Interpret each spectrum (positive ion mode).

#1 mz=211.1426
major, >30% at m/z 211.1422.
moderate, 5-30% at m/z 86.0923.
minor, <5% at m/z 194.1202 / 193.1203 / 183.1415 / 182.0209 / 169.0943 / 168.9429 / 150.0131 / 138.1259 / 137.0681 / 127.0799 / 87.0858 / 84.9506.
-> The ion is C11H19N2O2+. This scan alone may not settle the call. tR 5.3 min.

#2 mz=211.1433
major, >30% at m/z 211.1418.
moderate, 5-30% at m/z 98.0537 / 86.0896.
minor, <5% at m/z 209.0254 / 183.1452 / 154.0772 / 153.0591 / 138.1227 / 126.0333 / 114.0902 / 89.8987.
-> The ion is C11H19N2O2+. This scan alone may not settle the call. tR 5.3 min.

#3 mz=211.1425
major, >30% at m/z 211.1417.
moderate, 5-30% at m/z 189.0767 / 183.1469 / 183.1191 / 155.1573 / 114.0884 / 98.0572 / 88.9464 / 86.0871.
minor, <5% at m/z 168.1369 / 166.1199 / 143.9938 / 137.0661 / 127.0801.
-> Ion formula probably C11H19N2O2+. This scan alone may not settle the call. tR 5.3 min.

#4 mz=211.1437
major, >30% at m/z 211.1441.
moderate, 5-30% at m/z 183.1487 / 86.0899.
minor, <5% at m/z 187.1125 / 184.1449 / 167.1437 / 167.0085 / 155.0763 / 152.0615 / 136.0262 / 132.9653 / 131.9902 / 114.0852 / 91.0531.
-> Likely formula C11H18N2O2 ([M+H]+, ion C11H19N2O2+). tR 5.4 min.

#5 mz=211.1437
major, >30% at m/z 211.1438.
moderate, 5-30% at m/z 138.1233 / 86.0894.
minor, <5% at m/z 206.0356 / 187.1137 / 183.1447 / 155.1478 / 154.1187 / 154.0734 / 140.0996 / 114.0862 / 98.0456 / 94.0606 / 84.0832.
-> Likely formula C11H18N2O2 ([M+H]+, ion C11H19N2O2+). tR 5.4 min.

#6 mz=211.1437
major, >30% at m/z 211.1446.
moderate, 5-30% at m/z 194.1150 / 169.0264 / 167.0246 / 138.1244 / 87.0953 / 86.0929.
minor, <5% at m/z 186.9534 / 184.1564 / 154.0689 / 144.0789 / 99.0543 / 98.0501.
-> Likely formula C11H18N2O2 ([M+H]+, ion C11H19N2O2+). tR 5.4 min.

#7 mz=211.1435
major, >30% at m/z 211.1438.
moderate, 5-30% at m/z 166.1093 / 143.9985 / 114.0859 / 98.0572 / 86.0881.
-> Likely formula C11H18N2O2 ([M+H]+, ion C11H19N2O2+). tR 5.5 min.

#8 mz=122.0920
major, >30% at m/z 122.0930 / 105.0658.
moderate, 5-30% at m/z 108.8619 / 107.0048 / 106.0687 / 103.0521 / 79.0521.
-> Losses from the precursor: NH3 to 105.0658. Candidate ion formulas, none certain: C3H12N3O2+ (42% of fragment height). The first would be C3H11N3O2 as [M+H]+. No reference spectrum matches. tR 5.5 min.

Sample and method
Source given for the study: Homo sapiens
Mass spectrometer: maXis
This injection: method: C18 reverse phase, positive ESI, maXis Impact HD; setting: aerobic; material: culture supernatant; strain: Pseudomonas sp. 2 1 26; medium: tryptic soy broth; extract: SPE, 100% methanol elution
Title: HMP cultures full set
Keywords: bacteria, cultures, gut
